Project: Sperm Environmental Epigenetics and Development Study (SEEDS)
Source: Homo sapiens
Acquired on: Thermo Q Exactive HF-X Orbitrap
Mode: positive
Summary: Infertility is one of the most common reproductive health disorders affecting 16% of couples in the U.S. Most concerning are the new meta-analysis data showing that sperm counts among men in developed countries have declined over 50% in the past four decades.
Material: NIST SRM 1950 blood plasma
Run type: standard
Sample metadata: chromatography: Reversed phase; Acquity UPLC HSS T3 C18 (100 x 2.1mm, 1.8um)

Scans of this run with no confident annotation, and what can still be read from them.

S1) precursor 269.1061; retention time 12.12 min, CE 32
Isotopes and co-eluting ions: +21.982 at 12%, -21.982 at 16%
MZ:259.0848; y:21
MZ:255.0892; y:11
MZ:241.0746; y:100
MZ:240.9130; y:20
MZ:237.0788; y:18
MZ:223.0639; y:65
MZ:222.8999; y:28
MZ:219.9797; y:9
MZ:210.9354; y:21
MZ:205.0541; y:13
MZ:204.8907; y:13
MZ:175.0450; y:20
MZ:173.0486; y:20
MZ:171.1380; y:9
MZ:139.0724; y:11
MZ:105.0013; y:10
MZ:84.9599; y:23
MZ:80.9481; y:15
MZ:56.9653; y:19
Likely calcium adduct ion: CaC12H21O4+.

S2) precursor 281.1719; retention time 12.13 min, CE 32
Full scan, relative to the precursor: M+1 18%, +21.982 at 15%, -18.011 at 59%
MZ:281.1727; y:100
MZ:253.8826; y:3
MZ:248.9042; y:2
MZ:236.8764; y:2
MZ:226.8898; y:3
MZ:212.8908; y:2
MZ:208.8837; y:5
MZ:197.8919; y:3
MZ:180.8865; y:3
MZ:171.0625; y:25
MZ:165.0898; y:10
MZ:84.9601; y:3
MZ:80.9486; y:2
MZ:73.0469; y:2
Tentative composition C14H26NaO4+. A better scan would help confirm this.

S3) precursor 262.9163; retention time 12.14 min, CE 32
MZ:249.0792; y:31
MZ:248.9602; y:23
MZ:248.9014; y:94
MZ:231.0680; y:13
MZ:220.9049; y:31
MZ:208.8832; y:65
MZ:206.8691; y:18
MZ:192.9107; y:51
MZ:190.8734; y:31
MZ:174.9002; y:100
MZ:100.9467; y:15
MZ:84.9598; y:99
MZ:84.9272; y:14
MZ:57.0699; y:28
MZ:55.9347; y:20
Reads as inorganic or metal-containing ion. The spectrum may be mixed.

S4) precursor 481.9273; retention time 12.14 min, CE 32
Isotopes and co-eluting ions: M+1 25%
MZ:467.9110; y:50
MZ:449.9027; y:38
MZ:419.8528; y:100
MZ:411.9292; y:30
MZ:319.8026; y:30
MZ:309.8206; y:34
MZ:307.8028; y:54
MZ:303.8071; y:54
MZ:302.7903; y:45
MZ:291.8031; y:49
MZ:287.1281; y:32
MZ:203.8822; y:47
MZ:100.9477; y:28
Reads as inorganic or metal-containing ion.

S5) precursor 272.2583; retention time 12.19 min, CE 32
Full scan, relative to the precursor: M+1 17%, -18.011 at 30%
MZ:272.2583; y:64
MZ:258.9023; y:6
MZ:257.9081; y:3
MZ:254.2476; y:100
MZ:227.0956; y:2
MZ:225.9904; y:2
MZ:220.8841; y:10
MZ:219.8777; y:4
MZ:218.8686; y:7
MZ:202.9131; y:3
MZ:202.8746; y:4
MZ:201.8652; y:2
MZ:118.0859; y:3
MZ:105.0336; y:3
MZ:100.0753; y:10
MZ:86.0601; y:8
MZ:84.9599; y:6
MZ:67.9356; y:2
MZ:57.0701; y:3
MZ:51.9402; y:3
The ion is C16H34NO2+. A better scan would help confirm this.
Assigned peaks: m/z 272.2583 C16H34NO2+ precursor | m/z 254.2476 C16H32NO+ | m/z 100.0753 C5H10NO+ | m/z 86.0601 C4H8NO+

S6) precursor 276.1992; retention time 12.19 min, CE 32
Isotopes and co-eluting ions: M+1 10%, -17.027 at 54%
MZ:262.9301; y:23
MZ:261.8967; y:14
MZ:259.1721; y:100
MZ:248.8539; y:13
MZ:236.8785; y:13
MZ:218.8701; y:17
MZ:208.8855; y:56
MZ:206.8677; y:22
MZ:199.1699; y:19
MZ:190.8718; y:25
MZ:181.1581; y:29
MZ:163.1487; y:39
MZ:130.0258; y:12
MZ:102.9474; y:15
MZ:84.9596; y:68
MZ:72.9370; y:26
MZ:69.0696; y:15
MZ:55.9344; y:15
Losses from the precursor: NH3 to 259.1721. Small ions: 69.0696 C5H9+.

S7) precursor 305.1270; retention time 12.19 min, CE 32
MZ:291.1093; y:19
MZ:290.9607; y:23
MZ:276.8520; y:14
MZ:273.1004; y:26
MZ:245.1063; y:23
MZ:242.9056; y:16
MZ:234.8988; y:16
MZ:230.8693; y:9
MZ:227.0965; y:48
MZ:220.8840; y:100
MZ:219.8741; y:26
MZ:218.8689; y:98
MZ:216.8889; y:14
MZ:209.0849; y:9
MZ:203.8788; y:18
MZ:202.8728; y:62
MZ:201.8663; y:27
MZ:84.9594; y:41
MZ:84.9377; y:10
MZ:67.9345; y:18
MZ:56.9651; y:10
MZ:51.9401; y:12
Not annotated. The spectrum may be mixed.

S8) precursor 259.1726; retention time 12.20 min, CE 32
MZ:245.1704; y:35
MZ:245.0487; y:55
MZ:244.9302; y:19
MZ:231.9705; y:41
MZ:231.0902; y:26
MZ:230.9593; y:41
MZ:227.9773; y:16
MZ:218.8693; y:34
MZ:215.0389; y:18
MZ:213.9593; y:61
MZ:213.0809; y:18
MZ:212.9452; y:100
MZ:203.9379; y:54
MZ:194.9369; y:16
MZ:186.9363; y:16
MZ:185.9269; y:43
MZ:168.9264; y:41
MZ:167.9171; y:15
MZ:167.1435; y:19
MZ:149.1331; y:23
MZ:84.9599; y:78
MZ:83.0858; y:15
Small ions: 167.1435 C11H19O+, 83.0858 C6H11+. The spectrum may be mixed.

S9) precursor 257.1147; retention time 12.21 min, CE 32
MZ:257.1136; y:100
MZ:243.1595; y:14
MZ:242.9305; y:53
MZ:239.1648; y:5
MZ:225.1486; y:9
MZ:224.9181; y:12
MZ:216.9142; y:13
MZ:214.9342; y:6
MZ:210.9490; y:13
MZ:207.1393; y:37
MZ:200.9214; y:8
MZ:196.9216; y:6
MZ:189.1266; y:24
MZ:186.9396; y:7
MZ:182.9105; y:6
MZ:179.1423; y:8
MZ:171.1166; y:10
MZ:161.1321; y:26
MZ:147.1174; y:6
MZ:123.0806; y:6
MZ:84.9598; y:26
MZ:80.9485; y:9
The ion is C14H18NaO3+. This ion alone may not settle the call. The spectrum may be mixed.

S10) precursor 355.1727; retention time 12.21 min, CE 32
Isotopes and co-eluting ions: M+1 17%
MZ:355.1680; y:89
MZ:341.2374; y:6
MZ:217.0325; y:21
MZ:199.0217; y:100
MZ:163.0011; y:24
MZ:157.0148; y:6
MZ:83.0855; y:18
Small ions: 83.0855 C6H11+. Formula candidates: C16H28NaO7+ (66% of fragment height); C22H27O2S+ (66% of fragment height).

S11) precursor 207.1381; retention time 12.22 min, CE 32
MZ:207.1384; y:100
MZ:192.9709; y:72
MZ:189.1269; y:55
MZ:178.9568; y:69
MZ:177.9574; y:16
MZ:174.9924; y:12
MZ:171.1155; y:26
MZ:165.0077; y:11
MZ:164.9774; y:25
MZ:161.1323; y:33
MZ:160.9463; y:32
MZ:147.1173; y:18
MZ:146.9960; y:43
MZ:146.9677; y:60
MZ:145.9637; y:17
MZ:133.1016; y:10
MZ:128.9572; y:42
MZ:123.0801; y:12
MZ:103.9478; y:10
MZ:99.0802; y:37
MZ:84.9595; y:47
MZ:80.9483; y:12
Tentative composition C13H19O2+. Some main peaks are unassigned, so the spectrum may be mixed. The spectrum may be mixed.

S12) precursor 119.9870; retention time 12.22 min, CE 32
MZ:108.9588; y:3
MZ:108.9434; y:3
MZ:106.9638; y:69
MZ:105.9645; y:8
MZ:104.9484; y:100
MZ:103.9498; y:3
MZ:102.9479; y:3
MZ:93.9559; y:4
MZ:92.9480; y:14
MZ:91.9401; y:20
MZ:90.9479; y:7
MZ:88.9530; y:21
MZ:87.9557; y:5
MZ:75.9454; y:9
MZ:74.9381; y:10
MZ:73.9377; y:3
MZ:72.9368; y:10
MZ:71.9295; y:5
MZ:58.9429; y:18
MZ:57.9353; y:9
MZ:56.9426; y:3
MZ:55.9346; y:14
Reads as inorganic or metal-containing ion. The spectrum may be mixed.

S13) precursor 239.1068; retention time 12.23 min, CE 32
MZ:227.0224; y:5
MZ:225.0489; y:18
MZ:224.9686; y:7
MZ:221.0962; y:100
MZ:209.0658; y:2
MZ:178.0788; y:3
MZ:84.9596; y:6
Tentative composition C16H15O2+. The spectrum may be mixed.
Assigned peaks: m/z 221.0962 C16H13O+

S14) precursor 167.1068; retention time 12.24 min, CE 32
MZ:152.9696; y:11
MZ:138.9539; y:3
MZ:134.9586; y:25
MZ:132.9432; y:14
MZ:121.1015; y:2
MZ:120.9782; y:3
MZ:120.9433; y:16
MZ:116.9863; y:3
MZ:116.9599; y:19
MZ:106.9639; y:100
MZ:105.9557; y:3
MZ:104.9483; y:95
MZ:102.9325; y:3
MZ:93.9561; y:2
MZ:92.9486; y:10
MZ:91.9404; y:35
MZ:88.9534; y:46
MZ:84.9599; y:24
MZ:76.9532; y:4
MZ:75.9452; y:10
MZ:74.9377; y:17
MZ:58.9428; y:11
Reads as inorganic or metal-containing ion. The spectrum may be mixed.

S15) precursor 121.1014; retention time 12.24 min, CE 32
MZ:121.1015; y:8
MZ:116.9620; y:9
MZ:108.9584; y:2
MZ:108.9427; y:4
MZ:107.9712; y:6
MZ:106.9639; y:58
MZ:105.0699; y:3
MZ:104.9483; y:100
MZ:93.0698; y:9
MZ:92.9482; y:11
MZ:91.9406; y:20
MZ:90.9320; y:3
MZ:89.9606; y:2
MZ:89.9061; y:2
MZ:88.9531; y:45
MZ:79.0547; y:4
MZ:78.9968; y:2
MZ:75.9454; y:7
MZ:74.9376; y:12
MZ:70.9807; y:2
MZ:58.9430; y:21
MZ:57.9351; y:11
Reads as inorganic or metal-containing ion. The spectrum may be mixed.

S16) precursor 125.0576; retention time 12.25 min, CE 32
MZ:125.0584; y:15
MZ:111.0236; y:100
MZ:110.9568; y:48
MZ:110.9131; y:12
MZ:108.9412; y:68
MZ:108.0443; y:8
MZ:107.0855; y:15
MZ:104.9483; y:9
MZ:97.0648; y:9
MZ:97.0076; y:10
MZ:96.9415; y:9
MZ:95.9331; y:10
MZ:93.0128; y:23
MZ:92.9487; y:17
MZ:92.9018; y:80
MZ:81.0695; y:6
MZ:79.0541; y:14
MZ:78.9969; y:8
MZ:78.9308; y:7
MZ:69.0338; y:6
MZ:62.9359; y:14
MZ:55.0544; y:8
Small ions: 81.0695 C6H9+, 79.0541 C6H7+, 69.0338 C4H5O+, 55.0544 C4H7+. The spectrum may be mixed.

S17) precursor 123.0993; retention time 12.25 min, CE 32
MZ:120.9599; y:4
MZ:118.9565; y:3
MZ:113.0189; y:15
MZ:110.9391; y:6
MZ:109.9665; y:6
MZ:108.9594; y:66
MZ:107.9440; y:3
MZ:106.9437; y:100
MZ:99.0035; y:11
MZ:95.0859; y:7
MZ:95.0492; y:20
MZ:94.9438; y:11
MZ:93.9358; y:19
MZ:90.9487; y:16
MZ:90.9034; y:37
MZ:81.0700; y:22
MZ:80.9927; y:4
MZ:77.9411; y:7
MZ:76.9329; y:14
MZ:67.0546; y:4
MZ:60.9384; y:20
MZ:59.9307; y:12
Not annotated. The spectrum may be mixed.

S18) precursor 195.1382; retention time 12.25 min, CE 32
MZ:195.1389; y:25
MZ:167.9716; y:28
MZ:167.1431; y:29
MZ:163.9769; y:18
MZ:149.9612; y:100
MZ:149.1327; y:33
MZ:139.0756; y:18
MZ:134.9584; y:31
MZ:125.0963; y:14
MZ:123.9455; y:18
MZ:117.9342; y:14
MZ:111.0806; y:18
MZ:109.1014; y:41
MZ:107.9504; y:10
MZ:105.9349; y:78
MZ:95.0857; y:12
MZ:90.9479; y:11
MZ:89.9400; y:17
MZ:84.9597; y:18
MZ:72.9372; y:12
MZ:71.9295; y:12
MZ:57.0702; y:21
The ion is C12H19O2+. May be an in-source fragment. Some main peaks are unassigned, so the spectrum may be mixed. The spectrum may be mixed.

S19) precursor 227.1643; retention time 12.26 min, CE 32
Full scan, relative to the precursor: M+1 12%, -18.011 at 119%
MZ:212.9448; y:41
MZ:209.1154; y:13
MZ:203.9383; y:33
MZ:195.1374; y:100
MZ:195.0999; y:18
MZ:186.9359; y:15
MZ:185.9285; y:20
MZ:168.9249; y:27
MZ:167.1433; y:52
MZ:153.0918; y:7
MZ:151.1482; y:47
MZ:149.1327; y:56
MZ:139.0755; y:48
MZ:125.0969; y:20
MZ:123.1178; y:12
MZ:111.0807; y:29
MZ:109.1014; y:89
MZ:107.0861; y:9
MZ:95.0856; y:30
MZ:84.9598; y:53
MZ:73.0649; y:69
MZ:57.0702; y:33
Ion C13H23O3+, likely [M+H]+ of C13H22O3; structure open.
Assigned peaks: m/z 195.1374 C12H19O2+ | m/z 167.1433 C11H19O+ | m/z 153.0918 C9H13O2+ | m/z 151.1482 C11H19+ | m/z 149.1327 C11H17+ | m/z 139.0755 C8H11O2+ | m/z 125.0969 C8H13O+ | m/z 123.1178 C9H15+ | m/z 111.0807 C7H11O+ | m/z 109.1014 C8H13+ | m/z 107.0861 C8H11+ | m/z 95.0856 C7H11+ | m/z 73.0649 C4H9O+ | m/z 57.0702 C4H9+

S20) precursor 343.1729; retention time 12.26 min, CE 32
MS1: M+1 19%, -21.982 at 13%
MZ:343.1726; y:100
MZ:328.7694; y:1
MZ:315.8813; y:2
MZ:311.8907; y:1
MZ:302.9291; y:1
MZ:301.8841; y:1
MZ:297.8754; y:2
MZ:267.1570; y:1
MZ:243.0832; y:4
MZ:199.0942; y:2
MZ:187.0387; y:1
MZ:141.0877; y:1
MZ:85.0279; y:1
Ion C15H28NaO7+, likely [M+Na]+ of C15H28O7; structure open.
Structure candidates for C15H28O7 [M+Na]+, most likely first: CCCCOCCOC(=O)C(O)C(=O)OCCOCCCC (in silico), p=0.12 | COC(=O)OCCC(C)CCOC(=O)OCCCCCCO, p=0.08 | O=C(OCCCCCCO)C(O)C(=O)OCCCCCCO (in silico), p=0.03 | not listed, p=0.77
Assigned peaks: m/z 343.1726 C15H28NaO7+ precursor | m/z 267.1570 C13H24NaO4+ | m/z 243.0832 C9H16NaO6+ | m/z 199.0942 C8H16NaO4+ | m/z 85.0279 C4H5O2+

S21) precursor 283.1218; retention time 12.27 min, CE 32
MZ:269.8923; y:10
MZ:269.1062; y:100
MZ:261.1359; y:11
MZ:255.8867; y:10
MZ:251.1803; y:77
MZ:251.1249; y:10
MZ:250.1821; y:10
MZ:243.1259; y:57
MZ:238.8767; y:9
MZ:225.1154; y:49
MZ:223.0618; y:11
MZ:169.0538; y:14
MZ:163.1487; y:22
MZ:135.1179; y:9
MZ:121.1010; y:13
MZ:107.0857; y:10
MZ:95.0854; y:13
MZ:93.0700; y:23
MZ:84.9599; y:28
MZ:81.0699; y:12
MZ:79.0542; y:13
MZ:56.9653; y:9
Small ions: 163.1487 C12H19+, 121.1010 C9H13+, 107.0857 C8H11+, 95.0854 C7H11+, 93.0700 C7H9+, 81.0699 C6H9+, 79.0542 C6H7+. The spectrum may be mixed.

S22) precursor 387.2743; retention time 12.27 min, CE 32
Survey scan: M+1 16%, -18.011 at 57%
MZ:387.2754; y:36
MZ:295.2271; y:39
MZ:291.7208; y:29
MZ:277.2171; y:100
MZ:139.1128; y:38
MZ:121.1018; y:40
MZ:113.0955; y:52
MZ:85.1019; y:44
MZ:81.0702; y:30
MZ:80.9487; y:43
The ion is C21H39O6+. A better scan would help confirm this.
Assigned peaks: m/z 387.2754 C21H39O6+ precursor | m/z 295.2271 C18H31O3+ | m/z 277.2171 C18H29O2+ | m/z 139.1128 C9H15O+ | m/z 121.1018 C9H13+ | m/z 113.0955 C7H13O+ | m/z 85.1019 C6H13+ | m/z 81.0702 C6H9+
